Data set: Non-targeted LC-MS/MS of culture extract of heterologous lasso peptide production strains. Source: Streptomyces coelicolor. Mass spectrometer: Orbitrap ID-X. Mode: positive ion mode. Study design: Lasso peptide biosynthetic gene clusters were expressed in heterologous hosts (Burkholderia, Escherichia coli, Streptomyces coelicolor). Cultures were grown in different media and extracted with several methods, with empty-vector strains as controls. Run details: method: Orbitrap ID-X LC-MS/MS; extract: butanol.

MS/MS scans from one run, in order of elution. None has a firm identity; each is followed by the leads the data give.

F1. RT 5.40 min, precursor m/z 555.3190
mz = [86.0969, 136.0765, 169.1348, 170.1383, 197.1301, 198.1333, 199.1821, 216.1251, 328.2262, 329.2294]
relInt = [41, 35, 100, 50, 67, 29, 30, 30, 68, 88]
ann = ["C5H12N+", "C8H10NO+", "", "", "", "", "", "C13H16N2O+•", "C21H30NO2+", ""]
Best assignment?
Ion formula probably C30H43N4O6+. This ion alone may not settle the call. Confidence 0.54.

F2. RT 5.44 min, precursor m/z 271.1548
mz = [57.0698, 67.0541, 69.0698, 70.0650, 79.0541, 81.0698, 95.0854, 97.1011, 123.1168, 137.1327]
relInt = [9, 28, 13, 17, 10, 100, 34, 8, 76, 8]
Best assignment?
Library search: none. No formula scored well. Small ions: 137.1327 C10H17+, 123.1168 C9H15+, 97.1011 C7H13+, 95.0854 C7H11+, 81.0698 C6H9+, 79.0541 C6H7+, 70.0650 C4H8N+, 69.0698 C5H9+, 67.0541 C5H7+, 57.0698 C4H9+. Possible markers: 70.0650 (proline immonium).

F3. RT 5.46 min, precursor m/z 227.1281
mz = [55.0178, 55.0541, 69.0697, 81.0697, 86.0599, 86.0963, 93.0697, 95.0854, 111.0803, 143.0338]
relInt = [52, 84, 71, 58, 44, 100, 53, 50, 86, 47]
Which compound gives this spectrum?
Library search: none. No formula scored well. Precursor loses C5H8O4 to 95.0854, C6H10O4 to 81.0697. Small ions: 143.0338 C6H7O4+, 111.0803 C7H11O+, 95.0854 C7H11+, 93.0697 C7H9+, 86.0963 C5H12N+, 81.0697 C6H9+, 69.0697 C5H9+, 55.0541 C4H7+, 55.0178 C3H3O+. Possible markers: 86.0963 (leucine or isoleucine immonium).

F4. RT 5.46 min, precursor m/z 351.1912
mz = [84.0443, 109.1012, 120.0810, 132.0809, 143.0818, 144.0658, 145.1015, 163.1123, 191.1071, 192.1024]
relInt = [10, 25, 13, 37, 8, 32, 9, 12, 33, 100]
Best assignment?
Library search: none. Tentative formulas, best first: C18H27N2O5+, score 0.31. Small ions: 163.1123 C11H15O+, 145.1015 C11H13+, 144.0658 C6H10NO3+, 143.0818 C6H11N2O2+, 132.0809 C9H10N+, 120.0810 C8H10N+, 109.1012 C8H13+, 84.0443 C4H6NO+.

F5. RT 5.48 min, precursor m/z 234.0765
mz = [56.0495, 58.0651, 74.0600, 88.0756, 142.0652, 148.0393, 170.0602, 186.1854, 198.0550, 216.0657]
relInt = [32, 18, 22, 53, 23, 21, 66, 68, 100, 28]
ann = ["C3H6N+ (loss of C9H6O4)", "", "", "", "C10H8N+ (loss of C2H4O4)", "C8H6NO2+ (loss of C4H6O2)", "C11H8NO+ (loss of CH2O2 + H2O)", "", "C12H8NO2+ (loss of 2 H2O)", "C12H10NO3+ (loss of H2O)"]
Annotation?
Ion formula probably C12H12NO4+. Confidence 0.77.

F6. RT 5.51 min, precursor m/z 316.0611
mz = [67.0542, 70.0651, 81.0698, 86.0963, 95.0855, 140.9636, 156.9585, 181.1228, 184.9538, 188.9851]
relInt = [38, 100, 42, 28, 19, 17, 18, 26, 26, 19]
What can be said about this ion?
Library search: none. Tentative formulas, best first: C11H14N3O6S+, score 0.11. Small ions: 95.0855 C7H11+, 86.0963 C5H12N+, 81.0698 C6H9+, 70.0651 C4H8N+, 67.0542 C5H7+. Possible markers: 86.0963 (leucine or isoleucine immonium), 70.0651 (proline immonium).

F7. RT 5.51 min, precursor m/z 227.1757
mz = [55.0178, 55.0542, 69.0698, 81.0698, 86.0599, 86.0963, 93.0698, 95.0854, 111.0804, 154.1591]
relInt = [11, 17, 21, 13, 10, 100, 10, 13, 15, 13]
ann = ["C3H3O+ (loss of C9H20N2O)", "C4H7+ (loss of C8H16N2O2)", "C5H9+ (loss of C7H14N2O2)", "C6H9+ (loss of C6H14N2O2)", "C4H8NO+ (loss of C8H15NO)", "C5H12N+ (loss of C7H11NO2)", "C7H9+ (loss of C5H14N2O2)", "C7H11+ (loss of C5H12N2O2)", "C7H11O+ (loss of C5H12N2O)", "C10H20N+ (loss of C2H3NO2)"]
Identity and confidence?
C12H23N2O2+; most likely C12H22N2O2 as [M+H]+. No structure assigned. Confidence 0.87.
Structure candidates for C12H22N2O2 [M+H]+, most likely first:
Cyclo(L-leucyl-leucyl), CC(C)CC1NC(=O)C(CC(C)C)NC1=O (0.28)
Cyclo-(Leu-Ile), CCC(C)C1N=C(O)C(CC(C)C)N=C1O (0.04)
other (0.68)

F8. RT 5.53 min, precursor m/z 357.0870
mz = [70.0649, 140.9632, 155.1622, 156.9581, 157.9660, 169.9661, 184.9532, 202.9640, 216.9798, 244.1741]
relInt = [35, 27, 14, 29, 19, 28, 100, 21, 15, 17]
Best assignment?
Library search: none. No formula scored well. Small ions: 70.0649 C4H8N+. Possible markers: 70.0649 (proline immonium).

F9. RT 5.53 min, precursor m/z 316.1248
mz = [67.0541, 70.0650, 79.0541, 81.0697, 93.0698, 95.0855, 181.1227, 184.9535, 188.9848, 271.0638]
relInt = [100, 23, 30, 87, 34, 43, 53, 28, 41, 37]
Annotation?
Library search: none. No formula scored well. Small ions: 95.0855 C7H11+, 93.0698 C7H9+, 81.0697 C6H9+, 79.0541 C6H7+, 70.0650 C4H8N+, 67.0541 C5H7+. Possible markers: 70.0650 (proline immonium).

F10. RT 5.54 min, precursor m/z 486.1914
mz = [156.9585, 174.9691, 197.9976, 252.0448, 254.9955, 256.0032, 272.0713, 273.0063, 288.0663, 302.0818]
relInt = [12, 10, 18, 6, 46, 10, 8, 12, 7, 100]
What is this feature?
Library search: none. Tentative formulas, best first: C21H32N3O8S+, score 0.23.

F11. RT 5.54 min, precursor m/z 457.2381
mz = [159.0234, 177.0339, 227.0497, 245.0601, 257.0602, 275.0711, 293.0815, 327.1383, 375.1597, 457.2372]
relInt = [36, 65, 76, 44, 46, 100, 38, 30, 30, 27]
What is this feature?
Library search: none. Tentative formulas, best first: C30H33O4+, score 0.81. If C30H33O4+: peaks explained: 375.1597 C24H23O4+, 327.1383 C23H19O2+, 293.0815 C18H13O4+, 275.0711 C18H11O3+, 245.0601 C17H9O2+.

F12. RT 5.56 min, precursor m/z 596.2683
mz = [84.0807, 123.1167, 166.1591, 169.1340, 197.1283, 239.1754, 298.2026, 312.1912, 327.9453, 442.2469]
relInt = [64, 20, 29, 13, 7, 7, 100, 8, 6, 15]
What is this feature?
Ion formula probably C27H43NNaO12+. This ion alone may not settle the call.

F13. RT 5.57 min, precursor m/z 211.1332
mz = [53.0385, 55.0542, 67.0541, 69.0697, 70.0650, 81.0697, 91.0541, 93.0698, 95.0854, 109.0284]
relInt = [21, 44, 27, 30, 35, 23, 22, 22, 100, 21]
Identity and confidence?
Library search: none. No formula scored well. Small ions: 109.0284 C6H5O2+, 95.0854 C7H11+, 93.0698 C7H9+, 91.0541 C7H7+, 81.0697 C6H9+, 69.0697 C5H9+, 67.0541 C5H7+, 55.0542 C4H7+, 53.0385 C4H5+. Possible markers: 91.0541 (benzyl or tropylium).

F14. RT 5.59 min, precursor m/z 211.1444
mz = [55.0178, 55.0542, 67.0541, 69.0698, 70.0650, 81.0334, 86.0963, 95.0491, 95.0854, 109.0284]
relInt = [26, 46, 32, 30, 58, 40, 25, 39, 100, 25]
ann = ["C3H3O+ (loss of C8H16N2O)", "C4H7+ (loss of C7H12N2O2)", "C5H7+ (loss of C6H12N2O2)", "C5H9+ (loss of C6H10N2O2)", "C4H8N+ (loss of C7H11NO2)", "C5H5O+ (loss of C6H14N2O)", "C5H12N+ (loss of C6H7NO2)", "C6H7O+ (loss of C5H12N2O)", "C7H11+ (loss of C4H8N2O2)", "C6H5O2+ (loss of C5H14N2)"]
Identity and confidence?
Ion formula probably C11H19N2O2+. Confidence 0.84.

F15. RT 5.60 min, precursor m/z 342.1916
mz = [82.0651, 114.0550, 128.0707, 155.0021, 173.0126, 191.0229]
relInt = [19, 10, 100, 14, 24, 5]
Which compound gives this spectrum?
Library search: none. Tentative formulas, best first: C17H28NO6+, score 0.47. Small ions: 128.0707 C6H10NO2+, 114.0550 C5H8NO2+, 82.0651 C5H8N+.

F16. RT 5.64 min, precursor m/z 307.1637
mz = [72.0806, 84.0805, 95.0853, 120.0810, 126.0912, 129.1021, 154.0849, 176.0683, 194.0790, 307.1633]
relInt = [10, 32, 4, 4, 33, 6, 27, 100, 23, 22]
ann = ["C4H10N+", "C5H10N+", "C7H11+", "", "C7H12NO+ (loss of C7H12NNaO3)", "C6H13N2O+ (loss of C8H11NaO3)", "", "C8H11NNaO2+ (loss of C6H13NO2)", "C8H13NNaO3+ (loss of C6H11NO)", "C14H24N2NaO4+ (precursor)"]
Best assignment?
Ion formula probably C14H24N2NaO4+. Confidence 0.51.

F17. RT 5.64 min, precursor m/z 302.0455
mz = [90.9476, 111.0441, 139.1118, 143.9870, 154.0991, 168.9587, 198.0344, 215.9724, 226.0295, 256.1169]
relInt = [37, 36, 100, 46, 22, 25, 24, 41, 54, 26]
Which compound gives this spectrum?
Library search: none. No formula scored well. Small ions: 111.0441 C6H7O2+.

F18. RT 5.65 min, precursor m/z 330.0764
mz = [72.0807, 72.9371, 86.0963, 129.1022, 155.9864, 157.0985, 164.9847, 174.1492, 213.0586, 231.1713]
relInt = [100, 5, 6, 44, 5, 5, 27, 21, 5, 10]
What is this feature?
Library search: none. Tentative formulas, best first: C12H16N3O6S+, score 0.23. Small ions: 129.1022 C6H13N2O+, 86.0963 C5H12N+, 72.0807 C4H10N+.

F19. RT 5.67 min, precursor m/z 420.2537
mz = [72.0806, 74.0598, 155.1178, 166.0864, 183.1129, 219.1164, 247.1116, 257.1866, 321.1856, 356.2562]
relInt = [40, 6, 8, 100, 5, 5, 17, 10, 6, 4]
ann = ["C4H10N+ (*N(CC)CC)", "C3H8NO+", "", "C9H12NO2+", "", "C17H15+", "C18H15O+ (loss of C9H19NO2)", "", "C22H25O2+ (loss of C5H9NO)", ""]
What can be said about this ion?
[M+H]+ of C27H33NO3, probably Ethamoxytriphetol, CCN(CC)CCOc1ccc(C(O)(Cc2ccc(OC)cc2)c2ccccc2)cc1. Confidence 0.72.
Structure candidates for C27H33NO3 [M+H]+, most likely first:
Ethamoxytriphetol, CCN(CC)CCOc1ccc(C(O)(Cc2ccc(OC)cc2)c2ccccc2)cc1 (0.72)
other (0.28)

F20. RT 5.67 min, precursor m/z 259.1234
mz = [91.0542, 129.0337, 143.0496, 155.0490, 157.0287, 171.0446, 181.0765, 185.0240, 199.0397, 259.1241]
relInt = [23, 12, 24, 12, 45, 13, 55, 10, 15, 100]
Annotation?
C18H15N2+; most likely C18H14N2 as [M+H]+. No structure assigned.

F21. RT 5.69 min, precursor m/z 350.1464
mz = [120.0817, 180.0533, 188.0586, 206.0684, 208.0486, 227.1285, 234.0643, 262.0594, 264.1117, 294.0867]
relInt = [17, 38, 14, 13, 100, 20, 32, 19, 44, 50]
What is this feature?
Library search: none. No formula scored well.

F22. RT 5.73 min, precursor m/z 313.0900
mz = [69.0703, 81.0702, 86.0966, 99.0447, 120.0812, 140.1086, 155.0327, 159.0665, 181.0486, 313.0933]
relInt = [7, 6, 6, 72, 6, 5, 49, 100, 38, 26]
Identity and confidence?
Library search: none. Tentative formulas, best first: C10H13N6O6+, score 0.30. Small ions: 159.0665 C8H7N4+, 120.0812 C8H10N+, 99.0447 C5H7O2+, 86.0966 C5H12N+, 81.0702 C6H9+, 69.0703 C5H9+.

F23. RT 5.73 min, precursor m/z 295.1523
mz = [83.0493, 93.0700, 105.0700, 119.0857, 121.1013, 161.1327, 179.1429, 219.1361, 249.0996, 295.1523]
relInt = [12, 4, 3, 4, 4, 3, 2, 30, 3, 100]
ann = ["C5H7O+", "C7H9+", "C8H9+ (loss of C6H15NaO5)", "C9H11+ (loss of C5H13NaO5)", "C9H13+ (loss of C5H11NaO5)", "C12H17+ (loss of C2H7NaO5)", "C12H19O+ (loss of C2H5NaO4)", "C12H20NaO2+ (loss of C2H4O3)", "", "C14H24NaO5+ (precursor)"]
Annotation?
Ion formula probably C14H24NaO5+. This ion alone may not settle the call. Confidence 0.84.

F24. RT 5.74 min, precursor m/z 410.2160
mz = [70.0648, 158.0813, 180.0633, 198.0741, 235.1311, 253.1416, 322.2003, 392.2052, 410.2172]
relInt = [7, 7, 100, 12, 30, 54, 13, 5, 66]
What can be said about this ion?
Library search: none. Tentative formulas, best first: C19H33NNaO7+, score 0.78. Top candidate: [M+Na]+ of C19H33NO7. If C19H33NNaO7+: main product ions: 392.2052 C19H31NNaO6+, 322.2003 C18H28NO4+, 253.1416 C12H22NaO4+, 235.1311 C12H20NaO3+, 198.0741 C7H13NNaO4+, 180.0633 C7H11NNaO3+, 158.0813 C7H12NO3+, 70.0648 C4H8N+.

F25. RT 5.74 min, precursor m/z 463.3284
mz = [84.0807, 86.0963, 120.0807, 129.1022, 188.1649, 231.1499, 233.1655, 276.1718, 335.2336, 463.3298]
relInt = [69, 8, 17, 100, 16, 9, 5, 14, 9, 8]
ann = ["C5H10N+", "C5H12N+", "C8H10N+", "C6H13N2O+", "C10H22NO2+", "C14H19N2O+", "C14H21N2O+", "C17H24O3+•", "C19H31N2O3+ (loss of C6H12N2O)", "C25H43N4O4+ (precursor)"]
Which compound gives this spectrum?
Ion formula probably C25H43N4O4+. Confidence 0.84.

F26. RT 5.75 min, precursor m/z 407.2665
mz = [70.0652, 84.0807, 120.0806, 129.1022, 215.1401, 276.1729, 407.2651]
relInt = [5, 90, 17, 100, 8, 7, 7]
ann = ["C4H8N+", "C5H10N+", "C8H10N+", "C6H13N2O+", "", "", "C21H35N4O4+ (precursor)"]
Identity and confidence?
[M+H]+ of C21H34N4O4; a weak lead is Lys-Phe-Leu, CC(C)CC(NC(=O)C(Cc1ccccc1)NC(=O)C(N)CCCCN)C(=O)O or something close to it. Confidence 0.53.

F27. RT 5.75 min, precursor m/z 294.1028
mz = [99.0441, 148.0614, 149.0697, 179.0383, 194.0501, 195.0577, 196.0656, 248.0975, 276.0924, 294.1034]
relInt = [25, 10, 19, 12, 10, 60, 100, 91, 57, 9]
ann = ["C5H7O2+ (loss of C7H9N5S)", "C6H6N5+ (loss of C6H10O2S)", "C6H7N5+•", "C7H7N4S+ (loss of C5H9NO2)", "C7H8N5S+ (loss of C5H8O2)", "C9H11N2OS+ (loss of C3H5N3O)", "C7H10N5S+ (loss of C5H6O2)", "", "C12H14N5OS+ (loss of H2O)", "C12H16N5O2S+ (precursor)"]
What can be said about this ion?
C12H16N5O2S+; most likely C12H15N5O2S as [M+H]+. No structure assigned. Confidence 0.74.
Structure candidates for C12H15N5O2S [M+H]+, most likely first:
CSc1nc(NCC=C(C)C(=O)O)c2ncn(C)c2n1 (in silico) (0.15)
other (0.85)

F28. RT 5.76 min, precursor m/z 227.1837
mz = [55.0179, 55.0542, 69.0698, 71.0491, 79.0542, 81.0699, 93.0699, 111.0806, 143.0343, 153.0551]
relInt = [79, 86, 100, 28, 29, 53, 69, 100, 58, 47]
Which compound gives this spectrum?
Ion formula C13H24NO2+; adduct and structure open. The selected precursor is its M+1 isotope peak. Confidence 0.92.

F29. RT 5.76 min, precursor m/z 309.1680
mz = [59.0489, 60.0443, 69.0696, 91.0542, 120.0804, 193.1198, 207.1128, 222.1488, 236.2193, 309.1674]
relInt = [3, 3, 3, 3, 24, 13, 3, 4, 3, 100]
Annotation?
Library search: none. No formula scored well. Small ions: 120.0804 C8H10N+, 91.0542 C7H7+, 69.0696 C5H9+, 60.0443 C2H6NO+, 59.0489 C3H7O+. Possible markers: 120.0804 (phenylalanine immonium).

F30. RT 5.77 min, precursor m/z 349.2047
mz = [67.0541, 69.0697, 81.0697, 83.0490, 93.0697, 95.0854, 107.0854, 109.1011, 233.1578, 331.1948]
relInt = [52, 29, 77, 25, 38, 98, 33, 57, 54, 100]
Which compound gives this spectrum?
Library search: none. Tentative formulas, best first: C17H33O5S+, score 0.46; C20H30ClN2O+, score 0.18. Small ions: 109.1011 C8H13+, 107.0854 C8H11+, 95.0854 C7H11+, 93.0697 C7H9+, 83.0490 C5H7O+, 81.0697 C6H9+, 69.0697 C5H9+, 67.0541 C5H7+.
